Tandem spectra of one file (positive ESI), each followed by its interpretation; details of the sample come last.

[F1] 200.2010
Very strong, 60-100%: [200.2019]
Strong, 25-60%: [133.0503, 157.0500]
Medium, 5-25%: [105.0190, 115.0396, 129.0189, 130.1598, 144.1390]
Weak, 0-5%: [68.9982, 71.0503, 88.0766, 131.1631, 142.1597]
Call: C12H26NO+; most likely C12H25NO as [M+H]+. No structure assigned. tR 10.3 min.

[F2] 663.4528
Very strong, 60-100%: [495.2671 [C30H40O4P+ (C12H24 lost)]]
Strong, 25-60%: [439.2039 [C26H32O4P+], 496.2706]
Medium, 5-25%: [57.0709 [C4H9+], 383.1407 [C22H24O4P+], 440.2083, 551.3299 [C34H48O4P+ (C8H16 lost)]]
Call: Likely Tris(2,4-di-tert-butylphenyl)phosphate, CC(C)(C)c1ccc(OP(=O)(Oc2ccc(C(C)(C)C)cc2C(C)(C)C)Oc2ccc(C(C)(C)C)cc2C(C)(C)C)c(C(C)(C)C)c1 (C42H63O4P, [M+H]+). Likely class: Organic phosphoric acids and derivatives. (p = 0.81). tR 10.2 min.
Ranked candidates for C42H63O4P [M+H]+: Tris(2,4-di-tert-butylphenyl)phosphate, CC(C)(C)c1ccc(OP(=O)(Oc2ccc(C(C)(C)C)cc2C(C)(C)C)Oc2ccc(C(C)(C)C)cc2C(C)(C)C)c(C(C)(C)C)c1: 0.81; something else: 0.19

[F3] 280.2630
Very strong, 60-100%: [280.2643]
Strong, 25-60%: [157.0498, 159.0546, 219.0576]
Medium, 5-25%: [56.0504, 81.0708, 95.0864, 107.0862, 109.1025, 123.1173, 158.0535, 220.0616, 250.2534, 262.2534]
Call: Tentative composition C18H34NO+. This ion alone may not settle the call. tR 9.9 min.

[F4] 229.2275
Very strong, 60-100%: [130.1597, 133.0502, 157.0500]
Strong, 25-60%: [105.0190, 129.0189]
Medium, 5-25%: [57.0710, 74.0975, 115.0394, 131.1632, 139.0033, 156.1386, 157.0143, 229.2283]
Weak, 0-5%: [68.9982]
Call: C13H29N2O+; most likely C13H28N2O as [M+H]+. No structure assigned. Some main peaks are unassigned, so the spectrum may be mixed. tR 10.2 min.

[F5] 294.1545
Very strong, 60-100%: [157.0500 [C7H9O4+ (C5H15NO3 lost)]]
Strong, 25-60%: [277.1822]
Medium, 5-25%: [57.0710 [C4H9+], 92.0416, 133.1008, 141.0961, 221.1181, 277.2121]
Weak, 0-5%: [109.1014 [C8H13+ (C4H11NO7 lost)], 141.0821, 194.0884, 203.1084, 279.8111]
Call: Likely Triethyl citrate, CCOC(=O)CC(O)(CC(=O)OCC)C(=O)OCC or a close isomer (C12H20O7, [M+NH4]+). Likely class: Carboxylic acids and derivatives. (p = 0.74). tR 10.3 min.
Ranked candidates for C12H20O7 [M+NH4]+: Triethyl citrate, CCOC(=O)CC(O)(CC(=O)OCC)C(=O)OCC: 0.48; something else: 0.52

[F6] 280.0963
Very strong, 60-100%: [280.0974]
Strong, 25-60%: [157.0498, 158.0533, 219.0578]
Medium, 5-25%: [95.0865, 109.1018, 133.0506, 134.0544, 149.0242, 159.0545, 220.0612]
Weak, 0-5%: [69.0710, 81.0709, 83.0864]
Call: Small ions: 109.1018 C8H13+, 95.0865 C7H11+, 83.0864 C6H11+, 81.0709 C6H9+, 69.0710 C5H9+. tR 10.3 min.

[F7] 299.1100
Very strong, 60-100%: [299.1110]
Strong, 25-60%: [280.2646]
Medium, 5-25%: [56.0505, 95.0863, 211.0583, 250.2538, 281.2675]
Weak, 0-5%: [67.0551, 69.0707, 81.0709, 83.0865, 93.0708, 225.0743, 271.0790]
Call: Ion formula C12H20NaO7+; adduct and structure open. tR 9.9 min.

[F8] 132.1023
Very strong, 60-100%: [86.0974 [C5H12N+ (CH2O2 lost)], 130.1597]
Medium, 5-25%: [57.0710 [C4H9+ (C2H5NO2 lost)], 69.0709 [C5H9+ (CH5NO2 lost)], 74.0975 [C4H12N+ (C2H2O2 lost)]]
Weak, 0-5%: [87.1007]
Call: Tentatively Leucine, CC(C)CC(N)C(=O)O or a related isomer (C6H13NO2, [M+H]+). Likely class: Carboxylic acids and derivatives. (p = 0.52). tR 10.1 min.
Ranked candidates for C6H13NO2 [M+H]+: Leucine, CC(C)CC(N)C(=O)O: 0.52; Isoleucine, CCC(C)C(N)C(=O)O: 0.11; Norleucine, CCCCC(N)C(=O)O: 0.03; something else: 0.34

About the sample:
Organism or sample type: Homo sapiens
Acquired on: Q Exactive
Study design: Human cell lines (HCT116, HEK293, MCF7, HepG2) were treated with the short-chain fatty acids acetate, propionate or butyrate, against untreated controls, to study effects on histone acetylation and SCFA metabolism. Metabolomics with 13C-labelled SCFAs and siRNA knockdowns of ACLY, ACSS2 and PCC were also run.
Sample: material: cultured cells
Study: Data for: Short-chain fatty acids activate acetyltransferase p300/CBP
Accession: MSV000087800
